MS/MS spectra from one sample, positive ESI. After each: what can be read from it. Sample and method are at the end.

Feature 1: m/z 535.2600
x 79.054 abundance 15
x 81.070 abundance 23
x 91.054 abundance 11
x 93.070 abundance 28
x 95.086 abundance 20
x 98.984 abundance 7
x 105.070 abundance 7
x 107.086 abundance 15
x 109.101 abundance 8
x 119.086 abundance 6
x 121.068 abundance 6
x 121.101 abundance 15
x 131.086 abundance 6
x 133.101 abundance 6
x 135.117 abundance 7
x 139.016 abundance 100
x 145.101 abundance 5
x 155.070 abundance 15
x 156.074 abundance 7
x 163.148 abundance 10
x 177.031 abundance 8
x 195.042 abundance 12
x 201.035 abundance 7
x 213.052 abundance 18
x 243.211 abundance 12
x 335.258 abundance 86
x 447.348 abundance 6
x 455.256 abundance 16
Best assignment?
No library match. Formula candidates: C29H40N2NaO4S+ 0.09. Fragments with one fitting formula: 163.148 C12H19+, 155.070 C8H11O3+, 145.101 C11H13+, 135.117 C10H15+, 133.101 C10H13+, 131.086 C10H11+, 121.101 C9H13+, 119.086 C9H11+, 109.101 C8H13+, 107.086 C8H11+, 105.070 C8H9+, 95.086 C7H11+, 93.070 C7H9+, 91.054 C7H7+, 81.070 C6H9+, 79.054 C6H7+. Retention time: 9.8 min.

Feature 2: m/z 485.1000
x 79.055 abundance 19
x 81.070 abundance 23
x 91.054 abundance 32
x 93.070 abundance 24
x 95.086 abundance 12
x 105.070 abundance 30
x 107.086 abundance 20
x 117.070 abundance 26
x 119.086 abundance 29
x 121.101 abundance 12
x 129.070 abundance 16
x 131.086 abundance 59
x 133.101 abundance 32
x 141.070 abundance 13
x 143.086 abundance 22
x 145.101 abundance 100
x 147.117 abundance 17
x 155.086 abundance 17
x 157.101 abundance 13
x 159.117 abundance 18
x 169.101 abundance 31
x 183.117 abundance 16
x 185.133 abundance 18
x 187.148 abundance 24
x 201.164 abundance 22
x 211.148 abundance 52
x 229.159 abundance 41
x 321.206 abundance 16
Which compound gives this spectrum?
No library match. Formula candidates: C24H22O9P+ 0.19. Fragments with one fitting formula: 169.101 C13H13+, 159.117 C12H15+, 157.101 C12H13+, 155.086 C12H11+, 147.117 C11H15+, 145.101 C11H13+, 143.086 C11H11+, 141.070 C11H9+, 133.101 C10H13+, 131.086 C10H11+, 129.070 C10H9+, 121.101 C9H13+, 119.086 C9H11+, 117.070 C9H9+, 107.086 C8H11+, 105.070 C8H9+, 95.086 C7H11+, 93.070 C7H9+, 91.054 C7H7+, 81.070 C6H9+, 79.055 C6H7+. Possible markers: 91.054 (benzyl or tropylium). Retention time: 9.7 min.

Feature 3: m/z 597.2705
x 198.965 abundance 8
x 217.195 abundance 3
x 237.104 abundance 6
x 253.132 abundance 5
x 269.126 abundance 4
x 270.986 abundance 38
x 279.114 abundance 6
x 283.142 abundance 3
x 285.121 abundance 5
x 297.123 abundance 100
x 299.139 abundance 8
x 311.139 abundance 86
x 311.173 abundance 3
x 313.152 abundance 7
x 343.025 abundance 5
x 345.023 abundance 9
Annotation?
C34H37N4O6+; most likely C34H36N4O6 as [M+H]+. No structure assigned. (p = 0.71). Retention time: 9.6 min.
Candidates for C34H36N4O6 [M+H]+, with the chance of each: C=CC1=C(C)C(=O)NC1=Cc1[nH]c(C=c2[nH]c3c(c2CCC(=O)O)CCCC2=C(CC)C(=O)N=C2C=3)c(CCC(=O)O)c1C, p=11% | C=CC1=C(C)C(C=c2[nH]c(=Cc3[nH]c(C=C4NC(=O)C(C)=C4C=C)c(C)c3CCC(=O)O)c(CCC(=O)OC)c2C)=NC1=O (in silico), p=3% | something else, p=86%
Assigned peaks: 297.123 C17H17N2O3+ | 299.139 C17H19N2O3+ | 311.139 C18H19N2O3+

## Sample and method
Source: Pseudo-nitzschia hasleana
Mass spectrometer: Q-Exactive
Extract: filtered (DOM)
Material: culture dissolved organic matter
Data set: Pseudonitzschia Metabolomes
